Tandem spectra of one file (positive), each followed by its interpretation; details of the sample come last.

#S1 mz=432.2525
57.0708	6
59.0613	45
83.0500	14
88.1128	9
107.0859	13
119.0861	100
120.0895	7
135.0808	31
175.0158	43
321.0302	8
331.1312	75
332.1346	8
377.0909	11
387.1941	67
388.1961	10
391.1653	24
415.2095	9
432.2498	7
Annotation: By mass alone: 119.0861 C9H11+, 107.0859 C8H11+, 59.0613 C2H7N2+. RT 2.4 min.

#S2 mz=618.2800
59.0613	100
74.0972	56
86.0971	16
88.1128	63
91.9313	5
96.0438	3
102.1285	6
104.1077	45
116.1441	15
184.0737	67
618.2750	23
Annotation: By mass alone: 88.1128 C5H14N+, 74.0972 C4H12N+, 59.0613 C2H7N2+. RT 2.7 min.

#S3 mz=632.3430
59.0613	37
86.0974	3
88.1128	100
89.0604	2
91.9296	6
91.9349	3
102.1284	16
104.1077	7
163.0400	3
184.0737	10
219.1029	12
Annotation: By mass alone: 102.1284 C6H16N+, 88.1128 C5H14N+, 59.0613 C2H7N2+. RT 2.7 min.

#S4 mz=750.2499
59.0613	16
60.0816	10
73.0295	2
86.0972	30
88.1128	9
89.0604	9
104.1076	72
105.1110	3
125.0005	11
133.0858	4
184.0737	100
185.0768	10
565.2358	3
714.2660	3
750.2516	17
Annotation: By mass alone: 104.1076 C5H14NO+, 86.0972 C5H12N+, 59.0613 C2H7N2+. Possible markers: 104.1076 (choline). RT 2.7 min.

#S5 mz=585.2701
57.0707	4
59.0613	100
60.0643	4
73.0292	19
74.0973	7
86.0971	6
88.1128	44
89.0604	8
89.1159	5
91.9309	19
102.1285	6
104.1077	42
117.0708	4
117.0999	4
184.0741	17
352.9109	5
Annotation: By mass alone: 104.1077 C5H14NO+, 88.1128 C5H14N+, 59.0613 C2H7N2+. Possible markers: 104.1077 (choline). RT 3.2 min.

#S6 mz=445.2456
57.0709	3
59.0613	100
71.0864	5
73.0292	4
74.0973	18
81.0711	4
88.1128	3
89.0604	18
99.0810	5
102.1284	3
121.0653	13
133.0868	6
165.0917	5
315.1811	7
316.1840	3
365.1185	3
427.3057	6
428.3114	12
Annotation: By mass alone: 89.0604 C4H9O2+, 74.0973 C4H12N+, 59.0613 C2H7N2+. Possible markers: 89.0604 (polyethylene glycol unit). RT 3.2 min.

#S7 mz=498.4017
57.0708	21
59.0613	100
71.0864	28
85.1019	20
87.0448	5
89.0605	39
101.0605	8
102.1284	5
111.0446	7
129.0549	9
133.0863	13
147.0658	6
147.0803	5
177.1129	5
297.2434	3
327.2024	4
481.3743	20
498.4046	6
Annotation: Peaks explained: 481.3743 C25H53O8+, 133.0863 C6H13O3+, 89.0605 C4H9O2+, 85.1019 C6H13+, 71.0864 C5H11+, 57.0708 C4H9+. Composition C25H56NO8+; not identified further. Likely class: Organooxygen compounds. (p = 0.97). RT 3.4 min.

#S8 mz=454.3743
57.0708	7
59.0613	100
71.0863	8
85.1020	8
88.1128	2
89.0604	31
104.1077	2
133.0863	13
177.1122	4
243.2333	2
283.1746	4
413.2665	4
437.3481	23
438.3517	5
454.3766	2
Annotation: Neutral losses: NH3 to 437.3481. Assigned ions: 437.3481 C23H49O7+, 133.0863 C6H13O3+, 89.0604 C4H9O2+, 85.1020 C6H13+, 71.0863 C5H11+, 57.0708 C4H9+. C23H52NO7+; most likely C23H48O7 as [M+NH4]+. No structure assigned. Some main peaks are unassigned, so the spectrum may be mixed. RT 3.5 min.

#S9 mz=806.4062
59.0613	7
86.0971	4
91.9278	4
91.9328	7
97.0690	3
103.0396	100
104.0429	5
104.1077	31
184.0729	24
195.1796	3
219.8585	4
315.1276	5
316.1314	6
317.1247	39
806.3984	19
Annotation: By mass alone: 104.1077 C5H14NO+, 103.0396 C4H7O3+, 59.0613 C2H7N2+. Possible markers: 104.1077 (choline). RT 4.0 min.

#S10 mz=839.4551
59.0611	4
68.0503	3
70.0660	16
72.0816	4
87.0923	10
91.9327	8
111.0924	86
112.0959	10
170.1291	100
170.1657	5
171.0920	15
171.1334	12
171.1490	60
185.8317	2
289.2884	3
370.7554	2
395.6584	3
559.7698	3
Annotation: By mass alone: 111.0924 C6H11N2+, 87.0923 C4H11N2+, 70.0660 C4H8N+. Possible markers: 70.0660 (proline immonium). RT 4.4 min.

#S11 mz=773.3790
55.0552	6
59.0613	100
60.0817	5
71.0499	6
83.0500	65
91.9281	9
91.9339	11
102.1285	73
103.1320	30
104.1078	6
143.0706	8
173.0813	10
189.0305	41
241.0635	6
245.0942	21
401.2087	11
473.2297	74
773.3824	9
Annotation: By mass alone: 104.1078 C5H14NO+, 102.1285 C6H16N+, 59.0613 C2H7N2+. RT 4.5 min.

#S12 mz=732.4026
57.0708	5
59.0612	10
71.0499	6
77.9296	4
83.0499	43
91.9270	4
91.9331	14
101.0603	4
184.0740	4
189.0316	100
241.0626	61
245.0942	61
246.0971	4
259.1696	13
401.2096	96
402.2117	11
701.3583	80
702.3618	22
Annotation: By mass alone: 59.0612 C2H7N2+, 57.0708 C4H9+. RT 4.7 min.

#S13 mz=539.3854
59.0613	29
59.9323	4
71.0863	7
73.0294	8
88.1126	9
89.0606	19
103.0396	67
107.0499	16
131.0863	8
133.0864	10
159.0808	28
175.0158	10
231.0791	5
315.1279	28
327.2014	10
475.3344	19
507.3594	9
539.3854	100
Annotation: Neutral losses: CH4O to 507.3594. By mass alone: 103.0396 C4H7O3+, 89.0606 C4H9O2+, 59.0613 C2H7N2+. Possible markers: 89.0606 (polyethylene glycol unit). RT 4.7 min.

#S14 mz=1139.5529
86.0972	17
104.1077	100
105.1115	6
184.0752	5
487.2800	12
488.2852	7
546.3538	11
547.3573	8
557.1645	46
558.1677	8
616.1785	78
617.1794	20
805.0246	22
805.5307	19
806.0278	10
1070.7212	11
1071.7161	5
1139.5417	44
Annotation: By mass alone: 104.1077 C5H14NO+, 86.0972 C5H12N+. Possible markers: 104.1077 (choline). RT 4.9 min.

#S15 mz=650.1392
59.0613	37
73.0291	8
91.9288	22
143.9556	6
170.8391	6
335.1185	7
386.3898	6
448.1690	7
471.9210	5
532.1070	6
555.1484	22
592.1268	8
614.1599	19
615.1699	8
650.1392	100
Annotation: By mass alone: 73.0291 C3H5O2+, 59.0613 C2H7N2+. RT 5.8 min.

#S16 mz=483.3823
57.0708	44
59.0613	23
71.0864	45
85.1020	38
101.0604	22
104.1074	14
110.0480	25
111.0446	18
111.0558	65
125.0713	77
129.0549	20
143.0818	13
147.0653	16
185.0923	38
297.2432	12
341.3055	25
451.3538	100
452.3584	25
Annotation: By mass alone: 111.0558 C5H7N2O+, 71.0864 C5H11+, 57.0708 C4H9+. Candidate ion formulas, none certain: C27H51N2O5+ (score 0.14, explains 95%). RT 5.8 min.

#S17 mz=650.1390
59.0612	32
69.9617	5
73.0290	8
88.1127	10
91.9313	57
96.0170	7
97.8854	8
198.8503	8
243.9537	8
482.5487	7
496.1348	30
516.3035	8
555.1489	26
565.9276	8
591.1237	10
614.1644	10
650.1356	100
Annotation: Neutral losses: HCl to 614.1644. By mass alone: 88.1127 C5H14N+, 73.0290 C3H5O2+, 59.0612 C2H7N2+. RT 6.2 min.

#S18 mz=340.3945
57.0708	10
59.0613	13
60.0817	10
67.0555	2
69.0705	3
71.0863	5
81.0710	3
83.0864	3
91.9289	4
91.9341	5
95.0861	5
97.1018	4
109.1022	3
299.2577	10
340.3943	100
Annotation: By mass alone: 60.0817 C3H10N+, 59.0613 C2H7N2+, 57.0708 C4H9+. RT 6.3 min.

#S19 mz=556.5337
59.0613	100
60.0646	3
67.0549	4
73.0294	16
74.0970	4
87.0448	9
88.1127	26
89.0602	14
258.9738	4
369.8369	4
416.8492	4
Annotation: By mass alone: 88.1127 C5H14N+, 73.0294 C3H5O2+, 59.0613 C2H7N2+. RT 6.4 min.

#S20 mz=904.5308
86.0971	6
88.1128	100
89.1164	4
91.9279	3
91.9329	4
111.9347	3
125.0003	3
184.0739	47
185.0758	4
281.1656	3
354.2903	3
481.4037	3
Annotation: By mass alone: 88.1128 C5H14N+, 86.0971 C5H12N+. RT 7.0 min.

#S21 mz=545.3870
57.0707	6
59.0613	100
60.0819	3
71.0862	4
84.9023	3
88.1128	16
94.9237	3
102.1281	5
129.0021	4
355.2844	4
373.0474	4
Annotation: By mass alone: 88.1128 C5H14N+, 59.0613 C2H7N2+, 57.0707 C4H9+. RT 8.0 min.

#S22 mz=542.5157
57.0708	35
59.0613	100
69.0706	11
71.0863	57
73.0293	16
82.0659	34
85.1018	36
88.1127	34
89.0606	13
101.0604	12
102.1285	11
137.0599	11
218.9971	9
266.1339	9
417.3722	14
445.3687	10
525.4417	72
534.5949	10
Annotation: Best ion formula, uncertain: C33H68NO4+. The call may need more than this one scan. (p = 0.77). RT 8.0 min.

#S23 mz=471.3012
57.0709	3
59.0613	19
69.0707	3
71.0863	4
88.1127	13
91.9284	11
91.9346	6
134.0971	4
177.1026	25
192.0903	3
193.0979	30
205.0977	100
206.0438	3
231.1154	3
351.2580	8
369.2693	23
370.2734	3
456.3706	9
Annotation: Candidate ion formulas, none certain: C31H39N2O2+ (score 0.72, explains 81%). Top candidate: [M+H]+ of C31H38N2O2. Assuming C31H39N2O2+: assigned ions: 205.0977 C11H13N2O2+, 193.0979 C10H13N2O2+, 177.1026 C10H13N2O+, 59.0613 C2H7N2+. RT 8.5 min.

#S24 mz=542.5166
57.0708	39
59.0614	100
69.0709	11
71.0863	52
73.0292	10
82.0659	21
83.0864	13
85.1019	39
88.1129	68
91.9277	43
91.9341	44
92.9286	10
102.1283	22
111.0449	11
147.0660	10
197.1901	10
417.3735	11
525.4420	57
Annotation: By mass alone: 88.1129 C5H14N+, 71.0863 C5H11+, 59.0614 C2H7N2+. RT 8.6 min.

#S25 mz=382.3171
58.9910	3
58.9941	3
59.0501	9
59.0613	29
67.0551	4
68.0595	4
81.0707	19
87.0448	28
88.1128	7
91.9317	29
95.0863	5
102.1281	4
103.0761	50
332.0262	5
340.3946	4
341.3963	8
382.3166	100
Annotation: By mass alone: 87.0448 C4H7O2+, 81.0707 C6H9+, 59.0613 C2H7N2+. RT 8.8 min.

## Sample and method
Sample origin: Homo sapiens
Acquired on: Q-Exactive
Preparation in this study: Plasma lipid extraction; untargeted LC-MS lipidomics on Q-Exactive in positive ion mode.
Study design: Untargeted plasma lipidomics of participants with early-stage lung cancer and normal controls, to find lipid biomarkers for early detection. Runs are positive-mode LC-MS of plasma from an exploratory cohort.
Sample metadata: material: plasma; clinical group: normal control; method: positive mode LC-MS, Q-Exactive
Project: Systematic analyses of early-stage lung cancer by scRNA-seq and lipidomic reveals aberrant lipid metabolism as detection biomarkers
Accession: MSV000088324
